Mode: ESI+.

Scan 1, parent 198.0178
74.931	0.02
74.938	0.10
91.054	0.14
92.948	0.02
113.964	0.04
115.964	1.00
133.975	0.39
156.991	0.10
Likely inorganic or metal-containing ion. Retention time: 470 s.

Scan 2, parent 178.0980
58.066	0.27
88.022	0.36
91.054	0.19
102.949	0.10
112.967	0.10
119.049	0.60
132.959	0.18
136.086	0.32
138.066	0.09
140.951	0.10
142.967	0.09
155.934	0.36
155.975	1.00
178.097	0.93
Tentative composition C9H12N3O+. This spectrum alone may not be enough to confirm it. Retention time: 470 s.

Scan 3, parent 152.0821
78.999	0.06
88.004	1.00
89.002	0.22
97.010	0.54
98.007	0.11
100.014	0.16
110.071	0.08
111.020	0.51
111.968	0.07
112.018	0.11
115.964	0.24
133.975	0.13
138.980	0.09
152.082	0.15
Tentative composition C7H10N3O+. This spectrum alone may not be enough to confirm it. Some main peaks are unassigned, so the spectrum may be mixed. Retention time: 471 s.

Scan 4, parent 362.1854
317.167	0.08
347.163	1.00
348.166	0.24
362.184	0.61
Tentative composition C22H24N3O2+. This scan alone may not settle the call. Retention time: 471 s.
Assigned peaks: 362.184 precursor | 347.163 C21H21N3O2+•

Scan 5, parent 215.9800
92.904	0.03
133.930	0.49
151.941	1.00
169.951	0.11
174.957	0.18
Likely inorganic or metal-containing ion. Retention time: 472 s.

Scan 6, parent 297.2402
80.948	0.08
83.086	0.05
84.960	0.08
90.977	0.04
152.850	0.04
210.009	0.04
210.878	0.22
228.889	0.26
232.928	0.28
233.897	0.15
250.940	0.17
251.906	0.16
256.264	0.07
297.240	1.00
The ion is C16H34NaO3+. This ion alone may not settle the call. Some main peaks are unassigned, so the spectrum may be mixed. Retention time: 474 s.

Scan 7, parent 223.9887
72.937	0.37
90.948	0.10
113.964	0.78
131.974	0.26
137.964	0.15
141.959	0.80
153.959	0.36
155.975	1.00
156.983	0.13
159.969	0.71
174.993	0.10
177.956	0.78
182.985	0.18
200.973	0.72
Likely inorganic or metal-containing ion. Retention time: 476 s.

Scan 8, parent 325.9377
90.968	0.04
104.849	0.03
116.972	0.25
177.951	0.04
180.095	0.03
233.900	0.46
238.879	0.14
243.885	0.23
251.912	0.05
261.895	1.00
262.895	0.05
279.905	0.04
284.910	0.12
Likely inorganic or metal-containing ion. Retention time: 476 s.

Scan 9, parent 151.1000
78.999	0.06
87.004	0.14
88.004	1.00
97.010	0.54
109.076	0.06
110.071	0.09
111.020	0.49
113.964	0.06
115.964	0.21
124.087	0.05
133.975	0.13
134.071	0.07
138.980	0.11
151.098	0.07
Formula: undetermined. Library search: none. Retention time: 478 s.

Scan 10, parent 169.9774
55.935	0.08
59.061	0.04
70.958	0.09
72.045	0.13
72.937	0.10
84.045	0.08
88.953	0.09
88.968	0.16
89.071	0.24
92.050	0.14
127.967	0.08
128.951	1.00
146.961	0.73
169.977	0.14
Likely inorganic or metal-containing ion. Retention time: 479 s.

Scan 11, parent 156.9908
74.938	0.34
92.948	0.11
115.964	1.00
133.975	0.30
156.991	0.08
Likely inorganic or metal-containing ion. Retention time: 480 s.

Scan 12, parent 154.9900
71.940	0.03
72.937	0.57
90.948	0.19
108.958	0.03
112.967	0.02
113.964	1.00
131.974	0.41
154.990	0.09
Likely inorganic or metal-containing ion. Retention time: 480 s.

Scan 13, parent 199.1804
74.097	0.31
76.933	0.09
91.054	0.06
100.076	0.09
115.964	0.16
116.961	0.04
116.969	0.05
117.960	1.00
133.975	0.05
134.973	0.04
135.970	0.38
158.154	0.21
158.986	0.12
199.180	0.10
Likely formula C11H22N2O ([M+H]+, ion C11H23N2O+). Some main peaks are unassigned, so the spectrum may be mixed. Retention time: 481 s.

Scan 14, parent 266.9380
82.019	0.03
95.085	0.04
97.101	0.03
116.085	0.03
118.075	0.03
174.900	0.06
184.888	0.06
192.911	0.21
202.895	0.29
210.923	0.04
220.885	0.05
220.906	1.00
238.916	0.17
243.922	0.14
Likely inorganic or metal-containing ion. Retention time: 482 s.

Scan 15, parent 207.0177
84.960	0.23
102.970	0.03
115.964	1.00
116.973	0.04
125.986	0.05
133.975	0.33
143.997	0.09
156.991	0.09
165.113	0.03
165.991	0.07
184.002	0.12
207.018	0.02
Likely inorganic or metal-containing ion. Retention time: 483 s.

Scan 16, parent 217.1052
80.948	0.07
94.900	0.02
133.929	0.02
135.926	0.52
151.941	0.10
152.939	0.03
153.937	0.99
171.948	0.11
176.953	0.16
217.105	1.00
Likely inorganic or metal-containing ion. Retention time: 484 s.

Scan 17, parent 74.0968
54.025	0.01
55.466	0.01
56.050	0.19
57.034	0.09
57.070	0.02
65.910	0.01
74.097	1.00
Tentative composition C4H12N+. Possibly formed in the source. Retention time: 484 s.

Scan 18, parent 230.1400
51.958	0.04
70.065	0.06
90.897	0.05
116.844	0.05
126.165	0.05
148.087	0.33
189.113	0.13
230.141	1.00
Tentative composition C12H16N5+. Retention time: 486 s.
Assigned peaks: 230.141 precursor | 189.113 C10H13N4+ | 148.087 C8H10N3+ | 70.065 C4H8N+

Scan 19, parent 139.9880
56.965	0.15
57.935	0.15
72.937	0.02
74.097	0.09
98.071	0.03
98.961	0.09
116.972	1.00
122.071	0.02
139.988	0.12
Likely inorganic or metal-containing ion. Retention time: 487 s.

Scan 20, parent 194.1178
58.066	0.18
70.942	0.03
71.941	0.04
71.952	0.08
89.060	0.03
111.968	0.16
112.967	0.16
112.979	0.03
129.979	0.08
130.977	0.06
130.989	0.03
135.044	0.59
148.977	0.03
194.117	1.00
Likely formula C11H16NO2 ([M]+, ion C11H16NO2+). Retention time: 487 s.
Ranked candidates for C11H16NO2 [M]+: (4-carboxyphenyl)methyl-trimethylazanium, C[N+](C)(C)Cc1ccc(C(=O)O)cc1, p=0.44 | something else, p=0.56
Assigned peaks: 194.117 precursor | 135.044 C8H7O2+ | 58.066 C3H8N+

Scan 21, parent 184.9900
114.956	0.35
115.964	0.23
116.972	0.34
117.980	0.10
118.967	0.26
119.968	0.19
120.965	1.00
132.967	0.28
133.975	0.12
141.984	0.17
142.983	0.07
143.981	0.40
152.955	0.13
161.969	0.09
Likely inorganic or metal-containing ion. Retention time: 488 s.

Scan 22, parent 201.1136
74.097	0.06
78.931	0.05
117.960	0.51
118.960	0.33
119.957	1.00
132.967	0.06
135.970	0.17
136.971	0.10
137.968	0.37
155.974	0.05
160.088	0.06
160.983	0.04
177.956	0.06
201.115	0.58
Likely inorganic or metal-containing ion. Retention time: 488 s.

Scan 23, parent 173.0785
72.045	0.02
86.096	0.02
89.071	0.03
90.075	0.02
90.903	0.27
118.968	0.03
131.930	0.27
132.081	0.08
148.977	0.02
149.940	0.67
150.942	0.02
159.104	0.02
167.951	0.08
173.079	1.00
Likely inorganic or metal-containing ion. Retention time: 489 s.

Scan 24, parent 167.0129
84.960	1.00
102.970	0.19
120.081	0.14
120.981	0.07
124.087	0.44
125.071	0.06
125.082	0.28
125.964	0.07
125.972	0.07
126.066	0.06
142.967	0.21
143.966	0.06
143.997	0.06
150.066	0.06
Likely inorganic or metal-containing ion. This scan alone may not settle the call. Retention time: 490 s.

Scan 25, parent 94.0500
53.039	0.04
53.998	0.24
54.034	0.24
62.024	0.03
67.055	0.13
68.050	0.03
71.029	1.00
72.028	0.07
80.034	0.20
Formula: undetermined. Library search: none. Retention time: 491 s.

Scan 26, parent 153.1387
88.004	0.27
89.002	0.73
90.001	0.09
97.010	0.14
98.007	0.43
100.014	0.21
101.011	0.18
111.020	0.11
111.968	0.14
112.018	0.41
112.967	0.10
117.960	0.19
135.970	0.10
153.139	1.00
The ion is C9H17N2+. This ion alone may not settle the call. Some main peaks are unassigned, so the spectrum may be mixed. Retention time: 491 s.

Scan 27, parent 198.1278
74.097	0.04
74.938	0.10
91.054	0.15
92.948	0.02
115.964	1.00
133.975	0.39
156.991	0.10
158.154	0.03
The ion is C14H16N+. Some main peaks are unassigned, so the spectrum may be mixed. Retention time: 492 s.

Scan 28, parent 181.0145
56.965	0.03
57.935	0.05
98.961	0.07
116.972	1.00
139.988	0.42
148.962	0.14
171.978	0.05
Likely inorganic or metal-containing ion. Retention time: 492 s.

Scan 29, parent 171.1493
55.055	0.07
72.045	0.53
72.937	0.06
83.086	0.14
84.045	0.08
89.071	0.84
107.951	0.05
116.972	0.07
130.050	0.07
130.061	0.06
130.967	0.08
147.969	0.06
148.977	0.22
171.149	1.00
Tentatively 3-Cyclohexyl-1,1-dimethylurea, CN(C)C(=O)NC1CCCCC1 (C9H18N2O, [M+H]+). Retention time: 492 s.
Ranked candidates for C9H18N2O [M+H]+: 3-Cyclohexyl-1,1-dimethylurea, CN(C)C(=O)NC1CCCCC1, p=0.57 | something else, p=0.43
Assigned peaks: 171.149 precursor | 89.071 C3H9N2O+ | 84.045 C4H6NO+ | 83.086 C6H11+ | 72.045 C3H6NO+ | 55.055 C4H7+

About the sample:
Instrument: Q Exactive
Run type: blank
Method: C18 RP-UHPLC positive, Q Exactive
Dataset: cheese cultures - Jan 2018
